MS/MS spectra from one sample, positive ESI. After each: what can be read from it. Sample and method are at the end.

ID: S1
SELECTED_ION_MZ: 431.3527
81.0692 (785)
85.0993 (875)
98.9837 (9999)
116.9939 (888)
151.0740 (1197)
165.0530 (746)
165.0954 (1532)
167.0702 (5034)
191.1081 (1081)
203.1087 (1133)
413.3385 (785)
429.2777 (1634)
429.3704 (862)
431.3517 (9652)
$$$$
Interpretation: Tentative composition C28H47O3+. RT 9.2 min.

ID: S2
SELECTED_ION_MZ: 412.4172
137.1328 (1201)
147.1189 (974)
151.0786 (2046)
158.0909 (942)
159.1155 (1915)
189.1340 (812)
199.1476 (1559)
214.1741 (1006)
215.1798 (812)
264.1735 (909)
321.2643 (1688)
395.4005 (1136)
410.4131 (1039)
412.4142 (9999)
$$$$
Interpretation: Tentative composition C26H54NO2+. This scan alone may not settle the call. RT 9.2 min.

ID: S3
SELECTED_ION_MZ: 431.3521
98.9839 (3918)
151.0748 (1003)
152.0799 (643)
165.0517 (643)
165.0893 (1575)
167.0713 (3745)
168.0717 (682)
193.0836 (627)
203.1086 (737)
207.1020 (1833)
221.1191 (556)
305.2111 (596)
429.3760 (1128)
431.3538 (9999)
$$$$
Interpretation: Unknown. RT 9.2 min.

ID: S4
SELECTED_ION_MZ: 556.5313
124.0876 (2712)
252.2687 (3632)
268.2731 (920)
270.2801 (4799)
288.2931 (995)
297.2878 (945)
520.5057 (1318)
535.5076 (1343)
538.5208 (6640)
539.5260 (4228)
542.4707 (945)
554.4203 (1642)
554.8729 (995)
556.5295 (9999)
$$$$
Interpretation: The ion is C34H70NO4+. RT 9.3 min.

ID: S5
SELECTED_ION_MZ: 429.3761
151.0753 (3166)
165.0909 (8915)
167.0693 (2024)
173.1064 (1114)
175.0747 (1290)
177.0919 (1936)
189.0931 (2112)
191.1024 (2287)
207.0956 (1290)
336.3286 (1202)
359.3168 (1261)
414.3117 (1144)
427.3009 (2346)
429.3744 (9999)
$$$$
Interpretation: Low-mass fragments fit 173.1064 C11H13N2+, 165.0909 C10H13O2+, 151.0753 C9H11O2+. RT 9.3 min.

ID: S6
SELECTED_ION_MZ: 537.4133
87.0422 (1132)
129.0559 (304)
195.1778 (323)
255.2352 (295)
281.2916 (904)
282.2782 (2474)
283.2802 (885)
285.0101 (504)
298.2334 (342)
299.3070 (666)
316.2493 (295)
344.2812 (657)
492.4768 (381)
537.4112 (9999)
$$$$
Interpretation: Tentative composition C30H58NaO6+. Another ion of the same compound would help confirm this. RT 9.3 min.

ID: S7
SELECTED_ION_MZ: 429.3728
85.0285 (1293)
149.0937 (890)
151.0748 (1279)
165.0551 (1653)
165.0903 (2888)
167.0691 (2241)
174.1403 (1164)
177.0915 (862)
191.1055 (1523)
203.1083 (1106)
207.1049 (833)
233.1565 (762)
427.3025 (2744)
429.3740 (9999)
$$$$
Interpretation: The ion is C29H49O2+. This scan alone may not settle the call. RT 9.3 min.

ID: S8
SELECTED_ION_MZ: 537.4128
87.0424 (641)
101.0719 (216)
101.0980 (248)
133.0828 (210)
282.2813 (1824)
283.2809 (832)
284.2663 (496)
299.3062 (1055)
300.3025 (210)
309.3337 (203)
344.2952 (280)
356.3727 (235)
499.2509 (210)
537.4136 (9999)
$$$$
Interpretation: Tentative composition C30H58NaO6+. Another ion of the same compound would help confirm this. RT 9.3 min.

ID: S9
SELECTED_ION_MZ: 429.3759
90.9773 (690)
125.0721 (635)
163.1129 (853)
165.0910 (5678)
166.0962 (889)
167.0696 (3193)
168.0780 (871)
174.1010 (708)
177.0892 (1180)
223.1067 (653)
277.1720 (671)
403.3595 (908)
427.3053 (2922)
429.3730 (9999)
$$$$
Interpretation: Low-mass fragments fit 165.0910 C10H13O2+. RT 9.3 min.

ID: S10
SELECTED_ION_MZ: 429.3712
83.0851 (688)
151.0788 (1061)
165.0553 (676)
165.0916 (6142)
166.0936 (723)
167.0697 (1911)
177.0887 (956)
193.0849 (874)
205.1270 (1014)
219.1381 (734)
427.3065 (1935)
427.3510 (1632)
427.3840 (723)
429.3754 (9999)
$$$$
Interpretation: Low-mass fragments fit 83.0851 C6H11+. RT 9.3 min.

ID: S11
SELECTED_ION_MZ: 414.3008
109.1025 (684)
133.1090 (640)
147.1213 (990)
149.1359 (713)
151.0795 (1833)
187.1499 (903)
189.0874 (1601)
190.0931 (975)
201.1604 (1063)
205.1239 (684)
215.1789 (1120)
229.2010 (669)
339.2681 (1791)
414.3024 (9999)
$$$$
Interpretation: Mass differences fit C2H5NO2 to 339.2681. RT 9.3 min.

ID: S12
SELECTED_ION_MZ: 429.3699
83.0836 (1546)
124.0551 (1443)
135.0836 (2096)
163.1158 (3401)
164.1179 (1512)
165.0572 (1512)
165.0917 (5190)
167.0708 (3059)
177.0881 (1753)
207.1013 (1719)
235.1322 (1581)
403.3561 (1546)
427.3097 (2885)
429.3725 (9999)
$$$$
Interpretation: Not annotated. RT 9.3 min.

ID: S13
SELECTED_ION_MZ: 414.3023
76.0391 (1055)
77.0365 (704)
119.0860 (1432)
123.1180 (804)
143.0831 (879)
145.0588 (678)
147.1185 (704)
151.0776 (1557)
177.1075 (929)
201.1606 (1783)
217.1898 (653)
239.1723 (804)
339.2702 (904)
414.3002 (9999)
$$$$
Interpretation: The ion is C26H40NO3+. This scan alone may not settle the call. RT 9.4 min.

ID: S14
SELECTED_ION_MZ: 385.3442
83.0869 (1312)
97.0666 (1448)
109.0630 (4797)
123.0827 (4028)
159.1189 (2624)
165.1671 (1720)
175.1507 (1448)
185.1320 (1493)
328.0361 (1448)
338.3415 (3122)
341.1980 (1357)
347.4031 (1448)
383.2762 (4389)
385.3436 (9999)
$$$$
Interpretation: Tentative composition C22H45N2O3+. This scan alone may not settle the call. Some main peaks are unassigned, so the spectrum may be mixed. RT 9.4 min.

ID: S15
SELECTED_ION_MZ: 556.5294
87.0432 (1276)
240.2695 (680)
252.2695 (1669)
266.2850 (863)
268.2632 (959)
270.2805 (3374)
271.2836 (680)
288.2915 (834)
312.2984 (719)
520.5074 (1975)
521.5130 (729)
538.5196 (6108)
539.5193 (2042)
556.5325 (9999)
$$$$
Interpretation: Mass differences fit 2 H2O to 520.5074. Low-mass fragments fit 87.0432 C4H7O2+. RT 9.4 min.

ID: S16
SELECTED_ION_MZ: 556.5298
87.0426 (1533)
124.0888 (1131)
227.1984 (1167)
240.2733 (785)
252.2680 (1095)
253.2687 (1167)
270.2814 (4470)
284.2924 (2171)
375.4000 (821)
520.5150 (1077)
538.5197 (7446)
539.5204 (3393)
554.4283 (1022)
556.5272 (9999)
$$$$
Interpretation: Tentatively the lipid Cer 34:0;O3 (C34H69NO4, [M+H]+). RT 9.4 min.

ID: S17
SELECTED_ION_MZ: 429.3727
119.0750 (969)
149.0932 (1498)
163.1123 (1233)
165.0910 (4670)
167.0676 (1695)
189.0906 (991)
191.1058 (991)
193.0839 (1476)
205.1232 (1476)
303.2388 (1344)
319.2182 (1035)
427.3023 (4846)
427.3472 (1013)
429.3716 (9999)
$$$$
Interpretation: The ion is C29H49O2+. This scan alone may not settle the call. RT 9.4 min.

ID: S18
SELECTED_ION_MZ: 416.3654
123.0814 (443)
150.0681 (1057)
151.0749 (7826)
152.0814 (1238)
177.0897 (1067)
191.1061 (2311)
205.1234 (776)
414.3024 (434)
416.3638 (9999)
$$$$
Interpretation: Low-mass fragments fit 152.0814 C7H10N3O+. Formula candidates: C24H51NO2P+ 0.20. RT 9.4 min.

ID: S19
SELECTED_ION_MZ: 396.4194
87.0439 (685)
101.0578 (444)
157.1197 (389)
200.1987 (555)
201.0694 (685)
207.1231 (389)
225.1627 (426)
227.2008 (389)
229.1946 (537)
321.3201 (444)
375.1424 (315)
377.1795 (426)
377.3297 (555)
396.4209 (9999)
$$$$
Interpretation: Tentative composition C26H54NO+. This scan alone may not settle the call. RT 9.4 min.

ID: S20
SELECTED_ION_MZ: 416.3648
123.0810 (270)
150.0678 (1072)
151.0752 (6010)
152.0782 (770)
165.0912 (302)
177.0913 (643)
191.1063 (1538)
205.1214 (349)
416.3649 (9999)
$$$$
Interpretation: Low-mass fragments fit 165.0912 C10H13O2+, 151.0752 C9H11O2+. Formula candidates: C24H51NO2P+ 0.08. RT 9.4 min.

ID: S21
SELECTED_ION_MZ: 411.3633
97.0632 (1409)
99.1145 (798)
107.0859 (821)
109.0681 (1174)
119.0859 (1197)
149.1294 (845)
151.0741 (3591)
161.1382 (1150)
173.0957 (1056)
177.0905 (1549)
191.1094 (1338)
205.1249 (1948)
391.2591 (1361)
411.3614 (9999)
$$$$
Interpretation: Tentative composition C29H47O+. This scan alone may not settle the call. Some main peaks are unassigned, so the spectrum may be mixed. RT 9.4 min.

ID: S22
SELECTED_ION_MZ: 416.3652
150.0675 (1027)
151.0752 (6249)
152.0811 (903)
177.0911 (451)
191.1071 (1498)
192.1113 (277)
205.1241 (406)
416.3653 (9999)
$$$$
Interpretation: Low-mass fragments fit 151.0752 C9H11O2+. Formula candidates: C24H51NO2P+ 0.13. RT 9.4 min.

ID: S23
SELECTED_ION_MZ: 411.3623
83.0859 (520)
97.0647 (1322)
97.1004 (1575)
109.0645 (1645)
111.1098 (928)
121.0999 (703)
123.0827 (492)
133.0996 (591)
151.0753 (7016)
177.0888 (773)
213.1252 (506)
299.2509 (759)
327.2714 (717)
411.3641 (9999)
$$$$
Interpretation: Low-mass fragments fit 151.0753 C9H11O2+, 109.0645 C7H9O+, 97.1004 C7H13+, 97.0647 C6H9O+, 83.0859 C6H11+. RT 9.4 min.

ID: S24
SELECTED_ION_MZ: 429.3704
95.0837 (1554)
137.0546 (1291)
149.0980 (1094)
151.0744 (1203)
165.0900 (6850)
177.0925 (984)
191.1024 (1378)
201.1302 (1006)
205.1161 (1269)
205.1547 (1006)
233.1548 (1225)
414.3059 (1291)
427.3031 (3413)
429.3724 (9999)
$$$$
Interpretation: Unassigned. RT 9.5 min.

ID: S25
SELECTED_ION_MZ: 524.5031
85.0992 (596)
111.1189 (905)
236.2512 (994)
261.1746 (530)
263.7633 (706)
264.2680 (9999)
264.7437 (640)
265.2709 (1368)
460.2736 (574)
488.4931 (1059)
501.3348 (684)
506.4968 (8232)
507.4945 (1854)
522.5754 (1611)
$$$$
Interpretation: The ion is C33H66NO3+. This scan alone may not settle the call. RT 9.5 min.

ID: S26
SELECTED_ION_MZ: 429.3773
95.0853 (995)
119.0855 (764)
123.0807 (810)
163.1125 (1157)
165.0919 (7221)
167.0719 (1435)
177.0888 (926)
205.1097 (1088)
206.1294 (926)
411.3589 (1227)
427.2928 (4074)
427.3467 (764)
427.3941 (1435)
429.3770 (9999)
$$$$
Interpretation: Low-mass fragments fit 123.0807 C8H11O+, 119.0855 C9H11+, 95.0853 C7H11+. RT 9.5 min.

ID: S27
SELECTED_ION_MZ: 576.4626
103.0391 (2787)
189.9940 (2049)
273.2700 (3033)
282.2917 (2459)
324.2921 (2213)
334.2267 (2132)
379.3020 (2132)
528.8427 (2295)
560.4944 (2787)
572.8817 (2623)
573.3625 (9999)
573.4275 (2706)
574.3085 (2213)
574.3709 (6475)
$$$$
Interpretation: Tentative composition C33H63NNaO5+. Another ion of the same compound would help confirm this. RT 9.6 min.

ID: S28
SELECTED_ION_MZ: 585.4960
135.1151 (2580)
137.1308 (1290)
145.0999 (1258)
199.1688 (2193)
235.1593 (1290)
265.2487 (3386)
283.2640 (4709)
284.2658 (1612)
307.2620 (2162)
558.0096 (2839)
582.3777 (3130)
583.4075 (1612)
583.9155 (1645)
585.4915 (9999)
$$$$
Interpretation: No confident match or formula. RT 9.6 min.

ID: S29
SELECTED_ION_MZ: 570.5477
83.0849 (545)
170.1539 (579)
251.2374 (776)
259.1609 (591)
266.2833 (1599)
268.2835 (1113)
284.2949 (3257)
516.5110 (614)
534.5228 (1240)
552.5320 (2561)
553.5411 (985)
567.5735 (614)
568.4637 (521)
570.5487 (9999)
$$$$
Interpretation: Formula candidates: C35H72NO4+ 0.54. Assuming C35H72NO4+: main product ions: 552.5320 C35H70NO3+, 534.5228 C35H68NO2+, 516.5110 C35H66NO+, 284.2949 C18H38NO+, 266.2833 C18H36N+, 170.1539 C10H20NO+, 83.0849 C6H11+. RT 9.6 min.

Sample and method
Sample origin: Homo sapiens
MS platform: maXis impact HD
Material: stool (fecal swab)
Method: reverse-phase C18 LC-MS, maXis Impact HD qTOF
Extract: 90% ethanol-water
Dataset: American Gut Phase 1 - Metabolomics
Repository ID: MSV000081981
